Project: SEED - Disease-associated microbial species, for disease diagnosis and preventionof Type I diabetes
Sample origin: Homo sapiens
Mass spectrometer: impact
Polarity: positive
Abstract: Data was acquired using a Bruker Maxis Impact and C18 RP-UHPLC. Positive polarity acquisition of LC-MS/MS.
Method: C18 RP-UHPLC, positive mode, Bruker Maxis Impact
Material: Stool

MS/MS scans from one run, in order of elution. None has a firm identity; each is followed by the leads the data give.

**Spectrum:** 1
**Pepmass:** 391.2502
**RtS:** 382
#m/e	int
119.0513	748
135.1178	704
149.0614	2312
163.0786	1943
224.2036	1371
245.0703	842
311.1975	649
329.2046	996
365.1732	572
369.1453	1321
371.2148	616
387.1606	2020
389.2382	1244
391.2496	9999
The ion is C21H36NaO5+. This ion alone may not settle the call.

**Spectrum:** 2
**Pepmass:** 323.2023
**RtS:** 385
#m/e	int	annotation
109.0058	1189	C2H6O3P+
137.0011	9999	C3H6O4P+
138.0036	353
155.0119	1373
211.0766	316
Best ion formula, uncertain: C15H32O5P+. This scan alone may not settle the call. Estimated probability 0.62.
Ranked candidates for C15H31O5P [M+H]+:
  38% butyl 3-dibutoxyphosphorylpropanoate, CCCCOC(=O)CCP(=O)(OCCCC)OCCCC
  62% other

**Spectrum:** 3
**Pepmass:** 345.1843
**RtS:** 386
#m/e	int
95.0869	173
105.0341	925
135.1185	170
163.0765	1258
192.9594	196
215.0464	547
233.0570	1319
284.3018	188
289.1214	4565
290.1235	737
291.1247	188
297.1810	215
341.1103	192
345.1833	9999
Best ion formula, uncertain: C15H31NaO5P+. This scan alone may not settle the call.

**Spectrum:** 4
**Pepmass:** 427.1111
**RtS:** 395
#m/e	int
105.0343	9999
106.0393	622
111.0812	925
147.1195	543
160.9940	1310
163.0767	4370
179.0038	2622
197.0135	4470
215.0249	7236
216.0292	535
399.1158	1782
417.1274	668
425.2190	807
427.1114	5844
Losses from the precursor: CO to 399.1158. Candidate ion formulas, none certain: C16H19N4O10+ 0.13. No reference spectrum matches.

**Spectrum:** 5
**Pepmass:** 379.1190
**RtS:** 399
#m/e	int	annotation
95.0491	254
105.0342	7602	C7H5O+
106.0379	964
133.0983	263
163.0765	9999	C10H11O2+
164.0798	1758
215.0209	417
319.1954	587
337.2091	2590
338.2118	402
355.2178	667
377.2721	392
377.3175	372
379.1234	306
Ion C20H20NaO6+, likely [M+Na]+ of C20H20O6; structure open. This scan alone may not settle the call. Estimated probability 0.74.

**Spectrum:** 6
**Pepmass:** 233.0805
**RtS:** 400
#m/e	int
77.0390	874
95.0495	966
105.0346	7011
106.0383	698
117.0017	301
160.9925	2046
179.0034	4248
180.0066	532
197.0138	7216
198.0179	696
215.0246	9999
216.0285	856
Best ion formula, uncertain: C11H14NaO4+. This ion alone may not settle the call. Some main peaks are unassigned, so the spectrum may be mixed.

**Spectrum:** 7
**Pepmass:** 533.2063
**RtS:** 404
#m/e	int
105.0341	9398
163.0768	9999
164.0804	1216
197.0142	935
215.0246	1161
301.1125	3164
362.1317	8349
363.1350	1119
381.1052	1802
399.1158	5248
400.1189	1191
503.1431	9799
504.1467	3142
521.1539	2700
Best ion formula, uncertain: C26H26FN8O4+. This spectrum alone may not be enough to confirm it. Estimated probability 0.54.
Ranked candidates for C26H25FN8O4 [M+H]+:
  36% C#CCN(Cc1cc2c(=O)[nH]c(C)nc2cc1C)c1ccc(C(=O)NC(CCc2nn[nH]n2)C(=O)O)c(F)c1
  64% other

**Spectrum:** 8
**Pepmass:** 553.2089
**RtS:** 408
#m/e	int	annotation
89.0605	804	C4H9O2+
105.0339	1041	C7H5O+
121.0653	577	C8H9O+
133.0868	1186	C6H13O3+
163.0764	994	C10H11O2+
333.0962	3164
334.1020	586
399.1161	582
431.1719	1946
473.3493	939
549.9924	1124
551.3319	1722
551.6639	1581
553.2092	9999	C28H34NaO10+ (precursor)
Best ion formula, uncertain: C28H34NaO10+. This scan alone may not settle the call. Estimated probability 0.73.
